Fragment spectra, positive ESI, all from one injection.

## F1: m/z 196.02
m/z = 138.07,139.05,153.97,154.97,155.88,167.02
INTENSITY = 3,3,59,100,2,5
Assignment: Reads as inorganic or metal-containing ion. A better scan would help confirm this. tR 1280 s.

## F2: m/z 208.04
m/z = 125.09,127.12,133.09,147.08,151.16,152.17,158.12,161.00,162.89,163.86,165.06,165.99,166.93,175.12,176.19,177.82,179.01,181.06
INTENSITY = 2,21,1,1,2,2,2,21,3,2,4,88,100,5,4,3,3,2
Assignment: Reads as inorganic or metal-containing ion. A better scan would help confirm this. tR 1276 s.

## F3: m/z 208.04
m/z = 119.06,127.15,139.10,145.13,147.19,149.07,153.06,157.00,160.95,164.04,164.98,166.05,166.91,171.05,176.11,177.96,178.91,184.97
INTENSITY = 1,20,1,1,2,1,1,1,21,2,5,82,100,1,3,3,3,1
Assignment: Reads as inorganic or metal-containing ion. A better scan would help confirm this. tR 1273 s.

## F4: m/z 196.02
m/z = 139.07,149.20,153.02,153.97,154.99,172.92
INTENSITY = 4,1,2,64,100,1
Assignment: Reads as inorganic or metal-containing ion. tR 1272 s.

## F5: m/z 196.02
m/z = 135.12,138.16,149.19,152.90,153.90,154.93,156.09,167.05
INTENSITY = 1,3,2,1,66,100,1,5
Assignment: Reads as inorganic or metal-containing ion. A better scan would help confirm this. tR 1276 s.

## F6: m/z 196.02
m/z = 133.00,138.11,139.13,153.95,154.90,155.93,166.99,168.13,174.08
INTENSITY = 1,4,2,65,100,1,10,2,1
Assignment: Reads as inorganic or metal-containing ion. tR 1278 s.

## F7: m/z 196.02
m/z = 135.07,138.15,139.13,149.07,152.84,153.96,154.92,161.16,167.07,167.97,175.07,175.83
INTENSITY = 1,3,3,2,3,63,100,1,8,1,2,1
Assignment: Reads as inorganic or metal-containing ion. A better scan would help confirm this. tR 1274 s.

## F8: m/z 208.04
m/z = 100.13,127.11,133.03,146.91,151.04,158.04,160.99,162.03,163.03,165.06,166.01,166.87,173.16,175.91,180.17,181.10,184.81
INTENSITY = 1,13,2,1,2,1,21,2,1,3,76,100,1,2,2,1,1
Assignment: Reads as inorganic or metal-containing ion. A better scan would help confirm this. tR 1278 s.

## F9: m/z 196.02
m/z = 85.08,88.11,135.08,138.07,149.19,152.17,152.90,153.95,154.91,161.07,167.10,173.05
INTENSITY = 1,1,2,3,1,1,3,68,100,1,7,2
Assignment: Reads as inorganic or metal-containing ion. A better scan would help confirm this. tR 1277 s.

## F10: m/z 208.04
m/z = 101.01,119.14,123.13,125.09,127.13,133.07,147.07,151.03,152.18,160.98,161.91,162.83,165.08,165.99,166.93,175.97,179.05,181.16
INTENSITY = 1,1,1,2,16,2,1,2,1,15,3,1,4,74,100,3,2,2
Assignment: Reads as inorganic or metal-containing ion. A better scan would help confirm this. tR 1280 s.

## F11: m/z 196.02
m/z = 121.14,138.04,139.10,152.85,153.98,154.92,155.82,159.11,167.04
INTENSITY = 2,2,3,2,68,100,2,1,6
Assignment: Reads as inorganic or metal-containing ion. tR 1273 s.

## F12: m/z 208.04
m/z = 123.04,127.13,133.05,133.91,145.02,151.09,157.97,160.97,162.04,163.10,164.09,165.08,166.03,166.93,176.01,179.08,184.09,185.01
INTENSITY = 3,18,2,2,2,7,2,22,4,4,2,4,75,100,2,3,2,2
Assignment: Reads as inorganic or metal-containing ion. A better scan would help confirm this. tR 1279 s.

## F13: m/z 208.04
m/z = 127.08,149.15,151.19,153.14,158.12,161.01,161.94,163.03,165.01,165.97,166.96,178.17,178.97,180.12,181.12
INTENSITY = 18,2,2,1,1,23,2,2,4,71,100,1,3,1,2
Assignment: Reads as inorganic or metal-containing ion. A better scan would help confirm this. tR 1272 s.

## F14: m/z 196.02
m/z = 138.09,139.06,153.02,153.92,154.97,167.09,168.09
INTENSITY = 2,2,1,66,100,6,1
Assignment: Reads as inorganic or metal-containing ion. tR 1279 s.

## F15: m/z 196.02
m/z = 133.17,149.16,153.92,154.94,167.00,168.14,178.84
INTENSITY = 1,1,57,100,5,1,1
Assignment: Reads as inorganic or metal-containing ion. A better scan would help confirm this. tR 1271 s.

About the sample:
Organism or sample type: Thalassiosira pseudonana
Acquired on: Thermo Scientific LTQ FT Ultra
Study design: The study characterizes dissolved organic matter produced by the diatom Thalassiosira pseudonana using untargeted metabolomics. It profiles both intracellular (endo) and extracellular (exo) metabolites.
Run details: extract: 90:10 water:acetonitrile; method: reverse phase LC, LTQ FT Ultra, ESI positive
Study: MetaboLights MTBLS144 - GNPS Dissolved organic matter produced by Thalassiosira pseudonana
